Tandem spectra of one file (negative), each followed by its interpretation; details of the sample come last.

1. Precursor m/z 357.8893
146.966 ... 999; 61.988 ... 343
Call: Reads as inorganic or metal-containing ion. Estimated probability 0.80.

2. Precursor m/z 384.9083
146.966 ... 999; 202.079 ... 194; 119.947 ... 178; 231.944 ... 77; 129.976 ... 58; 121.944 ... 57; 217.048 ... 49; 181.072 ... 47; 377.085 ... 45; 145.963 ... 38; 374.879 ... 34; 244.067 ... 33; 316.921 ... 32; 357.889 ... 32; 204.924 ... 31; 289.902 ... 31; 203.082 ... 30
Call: Reads as inorganic or metal-containing ion. Estimated probability 0.65.

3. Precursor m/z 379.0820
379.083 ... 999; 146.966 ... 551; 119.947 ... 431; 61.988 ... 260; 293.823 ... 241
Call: Reads as inorganic or metal-containing ion. Estimated probability 0.65.

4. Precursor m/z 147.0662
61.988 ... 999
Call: Ion formula C6H11O4-; adduct and structure open. Much of the strong signal is not assigned to this ion.

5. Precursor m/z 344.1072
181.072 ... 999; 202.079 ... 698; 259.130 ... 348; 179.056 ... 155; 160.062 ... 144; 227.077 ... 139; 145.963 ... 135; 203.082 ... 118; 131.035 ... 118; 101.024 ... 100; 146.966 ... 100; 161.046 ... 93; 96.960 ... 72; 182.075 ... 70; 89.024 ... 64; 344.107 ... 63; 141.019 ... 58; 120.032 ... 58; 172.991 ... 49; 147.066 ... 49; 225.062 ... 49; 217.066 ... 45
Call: Fragments with one fitting formula: 161.046 C6H9O5-, 160.062 C6H10NO4-, 141.019 C6H5O4-, 131.035 C5H7O4-, 101.024 C4H5O3-, 89.024 C3H5O3-.

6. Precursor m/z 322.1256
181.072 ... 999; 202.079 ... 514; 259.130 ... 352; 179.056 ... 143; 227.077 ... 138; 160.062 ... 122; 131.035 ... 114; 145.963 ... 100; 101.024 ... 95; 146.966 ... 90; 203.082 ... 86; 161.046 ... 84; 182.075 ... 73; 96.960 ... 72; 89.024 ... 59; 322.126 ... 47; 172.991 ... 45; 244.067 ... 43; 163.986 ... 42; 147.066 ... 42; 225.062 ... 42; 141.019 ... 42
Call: Fragments with one fitting formula: 161.046 C6H9O5-, 160.062 C6H10NO4-, 131.035 C5H7O4-, 101.024 C4H5O3-, 89.024 C3H5O3-.

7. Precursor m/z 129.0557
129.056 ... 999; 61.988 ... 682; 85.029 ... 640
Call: Ion formula C6H9O3-; adduct and structure open. May be an in-source fragment.

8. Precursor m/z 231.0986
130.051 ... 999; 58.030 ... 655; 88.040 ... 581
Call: Ion C9H15N2O5-, likely [M-H]- of C9H16N2O5; structure open. Estimated probability 0.92.
Assigned peaks: m/z 130.051 C5H8NO3- (C4H7NO2 lost); m/z 88.040 C3H6NO2- (C6H9NO3 lost); m/z 58.030 C2H4NO- (C7H11NO4 lost)
